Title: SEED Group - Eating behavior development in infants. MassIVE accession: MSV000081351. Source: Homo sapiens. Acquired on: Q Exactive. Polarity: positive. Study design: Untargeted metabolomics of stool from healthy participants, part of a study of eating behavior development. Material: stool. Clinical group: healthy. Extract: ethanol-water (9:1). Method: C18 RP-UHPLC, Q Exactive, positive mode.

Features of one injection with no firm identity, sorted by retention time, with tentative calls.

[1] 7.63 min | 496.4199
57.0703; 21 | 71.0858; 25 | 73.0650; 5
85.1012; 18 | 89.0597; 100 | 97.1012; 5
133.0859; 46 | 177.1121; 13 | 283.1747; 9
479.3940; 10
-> Fragments: 71.0858 C5H11+, 57.0703 C4H9+. [M+NH4]+ of C26H54O7; a weak lead is 3,6,9,12,15,18-Hexaoxadotriacontan-1-ol, CCCCCCCCCCCCCCOCCOCCOCCOCCOCCOCCO or something close to it. Estimated probability 0.58.
Ranked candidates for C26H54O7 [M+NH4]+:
  0.58 3,6,9,12,15,18-Hexaoxadotriacontan-1-ol, CCCCCCCCCCCCCCOCCOCCOCCOCCOCCOCCO
  0.42 something else

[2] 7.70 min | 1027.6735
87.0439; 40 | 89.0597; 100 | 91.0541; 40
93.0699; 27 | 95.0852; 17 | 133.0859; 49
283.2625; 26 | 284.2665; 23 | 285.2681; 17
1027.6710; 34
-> Likely formula C50H100O19 ([M+Na]+, ion C50H100NaO19+). This ion alone may not settle the call. Estimated probability 0.84.

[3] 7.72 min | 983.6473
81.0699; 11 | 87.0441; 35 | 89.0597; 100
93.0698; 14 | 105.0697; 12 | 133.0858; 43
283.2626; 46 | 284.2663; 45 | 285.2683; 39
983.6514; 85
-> Tentative composition C48H96NaO18+. This ion alone may not settle the call. Estimated probability 0.69.

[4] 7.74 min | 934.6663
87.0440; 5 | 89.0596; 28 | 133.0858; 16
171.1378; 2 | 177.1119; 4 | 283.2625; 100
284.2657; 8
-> Fragment formulas: 283.2625 C18H35O2+, 89.0596 C4H9O2+, 87.0440 C4H7O2+. Likely CCCCCCCCCCCCCCCC(=O)OCCOCCOCCOCCOCCOCCOCCOCCOCCOCCOCCOCCOCCOCCOCCO or a close isomer (C46H92O17, [M+NH4]+). Estimated probability 0.71.
Ranked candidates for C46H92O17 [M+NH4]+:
  0.71 CCCCCCCCCCCCCCCC(=O)OCCOCCOCCOCCOCCOCCOCCOCCOCCOCCOCCOCCOCCOCCOCCO
  0.29 something else

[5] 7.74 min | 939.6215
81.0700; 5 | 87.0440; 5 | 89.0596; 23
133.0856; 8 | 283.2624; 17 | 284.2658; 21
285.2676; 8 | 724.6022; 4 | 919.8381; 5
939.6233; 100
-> Fragments: 283.2624 C18H35O2+, 89.0596 C4H9O2+. Tentative composition C46H92NaO17+. Estimated probability 0.51.
Ranked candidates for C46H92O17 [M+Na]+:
  0.12 CCCCCCCCCCCCCCCC(=O)OCCOCCOCCOCCOCCOCCOCCOCCOCCOCCOCCOCCOCCOCCOCCO
  0.88 something else

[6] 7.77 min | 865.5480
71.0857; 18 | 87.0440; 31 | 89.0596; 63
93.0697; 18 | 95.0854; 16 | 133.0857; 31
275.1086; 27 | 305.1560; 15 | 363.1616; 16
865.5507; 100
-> Likely formula C42H82O16 ([M+Na]+, ion C42H82NaO16+). This ion alone may not settle the call. Estimated probability 0.85.

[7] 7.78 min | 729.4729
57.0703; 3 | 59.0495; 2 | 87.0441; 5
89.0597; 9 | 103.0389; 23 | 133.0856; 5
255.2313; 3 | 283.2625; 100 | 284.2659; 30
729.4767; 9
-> Tentative composition C37H70NaO12+. This ion alone may not settle the call. Estimated probability 0.59.

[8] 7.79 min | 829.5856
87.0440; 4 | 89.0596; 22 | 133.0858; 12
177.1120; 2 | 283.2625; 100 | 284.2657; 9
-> Peaks explained: 283.2625 C18H35O2+, 89.0596 C4H9O2+. [M+H]+ of C42H84O15; a weak lead is CCCCCCCCCCCCCCCC(=O)OCCOCCOCCOCCOCCOCCOCCOCCOCCOCCOCCOCCOCCO or something close to it. Estimated probability 0.66.
Ranked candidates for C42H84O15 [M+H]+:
  0.66 CCCCCCCCCCCCCCCC(=O)OCCOCCOCCOCCOCCOCCOCCOCCOCCOCCOCCOCCOCCO
  0.34 something else

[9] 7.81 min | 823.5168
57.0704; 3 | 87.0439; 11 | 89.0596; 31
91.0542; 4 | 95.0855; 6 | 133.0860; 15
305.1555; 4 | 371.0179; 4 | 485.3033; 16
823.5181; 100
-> [M+K]+ of C40H80O14; a weak lead is CCCCCCCCCCCCCCCC(=O)OCCOCCOCCOCCOCCOCCOCCOCCOCCOCCOCCOCCO or something close to it. This ion alone may not settle the call. Estimated probability 0.62.

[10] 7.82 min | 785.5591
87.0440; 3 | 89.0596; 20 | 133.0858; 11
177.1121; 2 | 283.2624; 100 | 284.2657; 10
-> Likely CCCCCCCCCCCCCCCC(=O)OCCOCCOCCOCCOCCOCCOCCOCCOCCOCCOCCOCCO or a close isomer (C40H80O14, [M+H]+). Estimated probability 0.72.
Ranked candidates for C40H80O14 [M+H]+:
  0.72 CCCCCCCCCCCCCCCC(=O)OCCOCCOCCOCCOCCOCCOCCOCCOCCOCCOCCOCCO
  0.28 something else

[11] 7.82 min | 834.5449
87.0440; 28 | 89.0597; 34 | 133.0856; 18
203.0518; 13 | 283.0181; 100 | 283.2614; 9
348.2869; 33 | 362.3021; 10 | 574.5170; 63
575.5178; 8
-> Likely the lipid PI-Cer 35:0;O3 (C41H82NO12P, [M+Na]+). This ion alone may not settle the call. Estimated probability 0.84.

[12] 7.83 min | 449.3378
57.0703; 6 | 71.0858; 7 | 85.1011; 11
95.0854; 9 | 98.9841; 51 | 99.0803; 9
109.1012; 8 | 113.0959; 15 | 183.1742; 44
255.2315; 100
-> Likely formula C29H46O2 ([M+Na]+, ion C29H46NaO2+). This ion alone may not settle the call. Estimated probability 0.74.

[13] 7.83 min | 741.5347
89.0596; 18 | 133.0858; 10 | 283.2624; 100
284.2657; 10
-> Assigned ions: 283.2624 C18H35O2+, 89.0596 C4H9O2+. Likely CCCCCCCCCCCCCCCC(=O)OCCOCCOCCOCCOCCOCCOCCOCCOCCOCCOCCO or a close isomer (C38H76O13, [M+H]+). Estimated probability 0.74.
Ranked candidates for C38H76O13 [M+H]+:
  0.74 CCCCCCCCCCCCCCCC(=O)OCCOCCOCCOCCOCCOCCOCCOCCOCCOCCOCCO
  0.26 something else

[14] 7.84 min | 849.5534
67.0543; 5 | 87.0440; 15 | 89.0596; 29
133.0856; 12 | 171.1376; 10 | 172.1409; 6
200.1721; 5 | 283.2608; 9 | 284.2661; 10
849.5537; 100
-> [M+Na]+ of C42H82O15; a weak lead is CCCCCCCCCC(=O)OCCOCCOCCOCCOCCOCCOCCOCCOCCOCCOCCOCCOC(=O)CCCCCCC or something close to it. This ion alone may not settle the call. Estimated probability 0.52.

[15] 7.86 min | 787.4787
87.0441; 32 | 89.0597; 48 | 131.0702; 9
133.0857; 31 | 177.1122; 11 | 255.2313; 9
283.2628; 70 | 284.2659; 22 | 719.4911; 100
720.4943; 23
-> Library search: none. No confident formula. Fragments with one fitting formula: 131.0702 C6H11O3+, 89.0597 C4H9O2+, 87.0441 C4H7O2+. Often a marker: 89.0597 (polyethylene glycol unit); isomers are possible.

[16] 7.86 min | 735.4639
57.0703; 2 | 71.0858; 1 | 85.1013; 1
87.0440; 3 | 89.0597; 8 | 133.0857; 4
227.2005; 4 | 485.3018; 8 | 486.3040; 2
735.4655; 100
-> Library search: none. No confident formula. Fragments with one fitting formula: 89.0597 C4H9O2+, 87.0440 C4H7O2+, 85.1013 C6H13+, 71.0858 C5H11+, 57.0703 C4H9+. Often a marker: 89.0597 (polyethylene glycol unit); isomers are possible.

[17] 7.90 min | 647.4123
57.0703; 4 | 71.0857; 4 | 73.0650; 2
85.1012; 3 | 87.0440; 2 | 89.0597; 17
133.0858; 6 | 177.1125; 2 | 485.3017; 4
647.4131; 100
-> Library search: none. No confident formula. Fragments with one fitting formula: 89.0597 C4H9O2+, 87.0440 C4H7O2+, 85.1012 C6H13+, 73.0650 C4H9O+, 71.0857 C5H11+, 57.0703 C4H9+. Often a marker: 89.0597 (polyethylene glycol unit); isomers are possible.

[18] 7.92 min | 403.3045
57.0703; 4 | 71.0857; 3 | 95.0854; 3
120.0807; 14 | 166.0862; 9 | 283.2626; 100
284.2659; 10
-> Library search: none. Formula candidates: C22H43O6+ (71% of fragment height). Fragments with one fitting formula: 120.0807 C8H10N+.

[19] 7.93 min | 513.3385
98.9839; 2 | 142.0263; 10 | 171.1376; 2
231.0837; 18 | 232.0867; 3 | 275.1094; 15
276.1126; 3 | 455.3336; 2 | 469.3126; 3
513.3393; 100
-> Peaks explained: 469.3126 C24H46NaO7+, 455.3336 C24H48NaO6+, 275.1094 C10H20NaO7+, 231.0837 C8H16NaO6+, 171.1376 C10H19O2+. Tentative composition C26H50NaO8+. Estimated probability 0.51.

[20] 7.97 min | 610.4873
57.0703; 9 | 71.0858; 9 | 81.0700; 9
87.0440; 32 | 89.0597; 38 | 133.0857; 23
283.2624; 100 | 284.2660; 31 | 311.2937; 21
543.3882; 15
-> Fragment formulas: 311.2937 C20H39O2+, 283.2624 C18H35O2+, 87.0440 C4H7O2+. Likely formula C32H64O9 ([M+NH4]+, ion C32H68NO9+). Estimated probability 0.74.
Ranked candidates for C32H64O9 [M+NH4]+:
  0.49 CCCCCCCCCCCCCCCC(=O)OCCOCCOCCOCCOCCOCCOCCOCC
  0.08 CCCCCCCCCCCCCCCCCC(=O)OCCOCCOCCOCCOCCOCCOCCO
  0.43 something else

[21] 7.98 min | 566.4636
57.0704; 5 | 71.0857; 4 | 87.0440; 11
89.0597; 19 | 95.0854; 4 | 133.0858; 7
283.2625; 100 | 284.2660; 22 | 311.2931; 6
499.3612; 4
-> Main product ions: 311.2931 C20H39O2+, 283.2625 C18H35O2+, 87.0440 C4H7O2+. [M+NH4]+ of C30H60O8; a weak lead is CCCCCCCCCCCCCCCC(=O)OCCOCCOCCOCCOCCOCCOCC or something close to it. Estimated probability 0.60.
Ranked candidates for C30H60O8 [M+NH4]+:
  0.60 CCCCCCCCCCCCCCCC(=O)OCCOCCOCCOCCOCCOCCOCC
  0.40 something else

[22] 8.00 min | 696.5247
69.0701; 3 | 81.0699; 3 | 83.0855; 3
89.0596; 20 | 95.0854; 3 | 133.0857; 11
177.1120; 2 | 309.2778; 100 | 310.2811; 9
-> [M+NH4]+ of C36H70O11; a weak lead is CCCCCCCCC=CCCCCCCCC(=O)OCCOCCOCCOCCOCCOCCOCCOCCOCCO or something close to it. Likely class: Fatty Acyls. Estimated probability 0.65.
Ranked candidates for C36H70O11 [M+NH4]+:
  0.65 CCCCCCCCC=CCCCCCCCC(=O)OCCOCCOCCOCCOCCOCCOCCOCCOCCO
  0.35 something else

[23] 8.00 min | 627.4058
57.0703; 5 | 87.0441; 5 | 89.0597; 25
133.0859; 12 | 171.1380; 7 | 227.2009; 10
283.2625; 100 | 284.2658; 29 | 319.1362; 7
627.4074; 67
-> Tentative composition C32H60NaO10+. Estimated probability 0.59.
Ranked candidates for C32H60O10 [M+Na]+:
  0.14 Tween 80, CCCCCCCCC=CCCCCCCCC(=O)OCCOCC(OCCO)C1OCC(OCCO)C1OCCO
  0.03 CCCCCCCCC=CCCCCCCCC(=O)OCCOCCOCCOCCOCCOCCOCC(=O)O (in silico)
  0.83 something else

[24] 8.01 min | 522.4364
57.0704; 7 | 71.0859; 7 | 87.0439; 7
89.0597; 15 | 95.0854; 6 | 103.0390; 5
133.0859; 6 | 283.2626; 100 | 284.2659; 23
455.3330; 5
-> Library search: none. Formula candidates: C28H60NO7+ (80% of fragment height). Top candidate: [M+NH4]+ of C28H56O7. Fragments with one fitting formula: 103.0390 C4H7O3+, 95.0854 C7H11+, 89.0597 C4H9O2+, 87.0439 C4H7O2+, 71.0859 C5H11+, 57.0704 C4H9+. Often a marker: 89.0597 (polyethylene glycol unit); isomers are possible.

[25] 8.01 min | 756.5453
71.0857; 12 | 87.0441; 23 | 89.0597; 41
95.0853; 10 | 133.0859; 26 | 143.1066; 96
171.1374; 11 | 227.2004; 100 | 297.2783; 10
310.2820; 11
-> Assigned ions: 227.2004 C14H27O2+, 143.1066 C8H15O2+, 89.0597 C4H9O2+. Likely CCCCCCCCCCCC(=O)OCCOCCOCCOCCOCCOCCOCCOCCOCCOCCOC(=O)CCCCC or a close isomer (C38H74O13, [M+NH4]+). Likely class: Glycerolipids. Estimated probability 0.73.
Ranked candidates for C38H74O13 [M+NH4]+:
  0.73 CCCCCCCCCCCC(=O)OCCOCCOCCOCCOCCOCCOCCOCCOCCOCCOC(=O)CCCCC
  0.27 something else

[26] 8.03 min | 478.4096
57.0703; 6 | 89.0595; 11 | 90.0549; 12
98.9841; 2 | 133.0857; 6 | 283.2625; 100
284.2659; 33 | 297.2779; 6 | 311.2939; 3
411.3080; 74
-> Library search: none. No confident formula. Fragments with one fitting formula: 90.0549 C3H8NO2+, 89.0595 C4H9O2+, 57.0703 C4H9+.

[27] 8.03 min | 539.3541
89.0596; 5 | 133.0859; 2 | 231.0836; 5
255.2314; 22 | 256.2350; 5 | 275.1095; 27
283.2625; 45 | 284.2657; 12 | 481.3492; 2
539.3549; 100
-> Likely formula C28H52O8 ([M+Na]+, ion C28H52NaO8+). Estimated probability 0.79.
Ranked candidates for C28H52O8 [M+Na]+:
  0.19 CCCCCCCCC=CCCCCCCCC(=O)OCCOCCOCCOCCOCC(=O)O (in silico)
  0.81 something else

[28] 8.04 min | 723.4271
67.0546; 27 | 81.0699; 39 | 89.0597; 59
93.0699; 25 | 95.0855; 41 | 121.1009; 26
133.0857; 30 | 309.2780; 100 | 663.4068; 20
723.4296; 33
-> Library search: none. Formula candidates: C34H63N2O14+ (96% of fragment height); C39H63O12+ (96% of fragment height). Mass differences fit C2H4O2 to 663.4068. Fragments with one fitting formula: 121.1009 C9H13+, 95.0855 C7H11+, 93.0699 C7H9+, 89.0597 C4H9O2+, 81.0699 C6H9+, 67.0546 C5H7+. Often a marker: 89.0597 (polyethylene glycol unit); isomers are possible.

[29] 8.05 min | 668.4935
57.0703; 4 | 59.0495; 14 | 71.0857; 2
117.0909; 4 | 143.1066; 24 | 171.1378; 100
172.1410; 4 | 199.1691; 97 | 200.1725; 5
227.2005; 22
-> Tentatively CCCCCCCCCC(=O)OCCOCCOCCOCCOCCOCCOCCOCCOC(=O)CCCCCCC (C34H66O11, [M+NH4]+). Estimated probability 0.52.
Ranked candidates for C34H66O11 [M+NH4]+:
  0.52 CCCCCCCCCC(=O)OCCOCCOCCOCCOCCOCCOCCOCCOC(=O)CCCCCCC
  0.18 CCCCCCCCCC(=O)OCCOCCOCCOCCOCCOCCOCCOCCOC(=O)C(CC)CCCC
  0.30 something else

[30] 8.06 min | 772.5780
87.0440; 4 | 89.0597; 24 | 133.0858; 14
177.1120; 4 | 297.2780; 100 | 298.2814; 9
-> Fragments: 297.2780 C19H37O2+, 89.0597 C4H9O2+. Likely formula C39H78O13 ([M+NH4]+, ion C39H82NO13+). Estimated probability 0.83.
Ranked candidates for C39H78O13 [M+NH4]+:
  0.19 CCCCCCCCCCCCCCCCC(=O)OCCOCCOCCOCCOCCOCCOCCOCCOCCOCCOCCO (in silico)
  0.81 something else

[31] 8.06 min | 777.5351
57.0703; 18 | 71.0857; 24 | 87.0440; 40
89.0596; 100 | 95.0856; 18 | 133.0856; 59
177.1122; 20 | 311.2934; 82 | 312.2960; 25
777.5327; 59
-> Likely formula C39H78O13 ([M+Na]+, ion C39H78NaO13+). This ion alone may not settle the call. Estimated probability 0.72.

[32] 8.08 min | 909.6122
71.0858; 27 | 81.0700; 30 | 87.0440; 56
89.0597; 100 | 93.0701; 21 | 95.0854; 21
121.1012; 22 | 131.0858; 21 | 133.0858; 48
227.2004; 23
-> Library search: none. No confident formula. Fragments with one fitting formula: 131.0858 C10H11+, 121.1012 C9H13+, 95.0854 C7H11+, 93.0701 C7H9+, 89.0597 C4H9O2+, 87.0440 C4H7O2+, 81.0700 C6H9+, 71.0858 C5H11+. Often a marker: 89.0597 (polyethylene glycol unit); isomers are possible.

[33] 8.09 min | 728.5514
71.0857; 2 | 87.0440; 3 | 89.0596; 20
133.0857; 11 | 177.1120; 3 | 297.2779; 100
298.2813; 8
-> Likely formula C37H74O12 ([M+NH4]+, ion C37H78NO12+). Estimated probability 0.87.
Ranked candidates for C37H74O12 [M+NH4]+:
  0.19 CCCCCCCCCCCCCCCCC(=O)OCCOCCOCCOCCOCCOCCOCCOCCOCCOCCO (in silico)
  0.81 something else

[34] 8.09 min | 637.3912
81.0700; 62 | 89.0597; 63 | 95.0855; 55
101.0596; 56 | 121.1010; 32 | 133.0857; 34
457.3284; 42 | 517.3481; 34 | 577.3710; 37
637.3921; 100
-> Tentative composition C33H58NaO10+. Estimated probability 0.52.
